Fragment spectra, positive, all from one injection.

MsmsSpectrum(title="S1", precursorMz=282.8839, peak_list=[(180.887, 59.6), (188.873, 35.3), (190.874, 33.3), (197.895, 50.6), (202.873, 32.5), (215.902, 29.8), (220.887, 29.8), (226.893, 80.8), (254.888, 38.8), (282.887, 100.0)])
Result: Losses from the precursor: CO to 254.888. Formula: undetermined. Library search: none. Observed at 0.6 min.

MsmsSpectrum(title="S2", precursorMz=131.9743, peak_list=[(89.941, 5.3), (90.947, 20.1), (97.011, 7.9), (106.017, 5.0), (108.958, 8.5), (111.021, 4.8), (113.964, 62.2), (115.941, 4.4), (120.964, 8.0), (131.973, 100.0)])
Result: Reads as inorganic or metal-containing ion. (p = 0.80). Observed at 0.6 min.

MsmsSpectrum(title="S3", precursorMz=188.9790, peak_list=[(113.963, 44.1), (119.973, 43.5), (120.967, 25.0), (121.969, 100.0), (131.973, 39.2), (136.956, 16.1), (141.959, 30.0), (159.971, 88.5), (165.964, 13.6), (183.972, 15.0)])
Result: Reads as inorganic or metal-containing ion. (p = 0.80). Observed at 0.7 min.

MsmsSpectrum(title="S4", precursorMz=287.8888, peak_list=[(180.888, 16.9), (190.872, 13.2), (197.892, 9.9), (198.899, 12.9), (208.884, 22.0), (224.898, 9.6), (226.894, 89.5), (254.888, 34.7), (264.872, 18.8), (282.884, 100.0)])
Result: Reads as inorganic or metal-containing ion. (p = 0.80). Observed at 0.5 min.

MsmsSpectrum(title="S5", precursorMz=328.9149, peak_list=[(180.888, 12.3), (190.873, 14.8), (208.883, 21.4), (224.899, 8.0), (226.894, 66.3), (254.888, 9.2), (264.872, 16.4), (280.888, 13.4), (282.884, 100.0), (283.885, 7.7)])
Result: Reads as inorganic or metal-containing ion. (p = 0.80). Observed at 0.5 min.

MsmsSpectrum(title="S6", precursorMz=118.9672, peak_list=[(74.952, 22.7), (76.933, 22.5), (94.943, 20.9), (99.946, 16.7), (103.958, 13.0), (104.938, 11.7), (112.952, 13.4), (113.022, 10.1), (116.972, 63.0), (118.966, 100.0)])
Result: Reads as inorganic or metal-containing ion. A better scan would help confirm this. (p = 0.78). Observed at 0.7 min.

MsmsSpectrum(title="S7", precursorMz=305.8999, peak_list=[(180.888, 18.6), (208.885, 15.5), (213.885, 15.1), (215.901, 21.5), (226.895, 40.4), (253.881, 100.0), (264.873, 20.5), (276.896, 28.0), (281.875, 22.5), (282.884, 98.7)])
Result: Reads as inorganic or metal-containing ion. (p = 0.80). Observed at 0.6 min.

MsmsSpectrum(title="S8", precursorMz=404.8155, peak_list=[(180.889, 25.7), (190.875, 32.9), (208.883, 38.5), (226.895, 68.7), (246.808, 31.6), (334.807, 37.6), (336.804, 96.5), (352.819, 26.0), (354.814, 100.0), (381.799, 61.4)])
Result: Reads as inorganic or metal-containing ion. A better scan would help confirm this. (p = 0.78). Observed at 0.8 min.

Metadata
Acquired on: maXis
Study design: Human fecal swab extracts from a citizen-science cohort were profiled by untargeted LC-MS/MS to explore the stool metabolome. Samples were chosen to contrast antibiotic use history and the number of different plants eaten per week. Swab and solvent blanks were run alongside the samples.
Run details: run type: blank
Dataset: AMG 500 09202016
Tags: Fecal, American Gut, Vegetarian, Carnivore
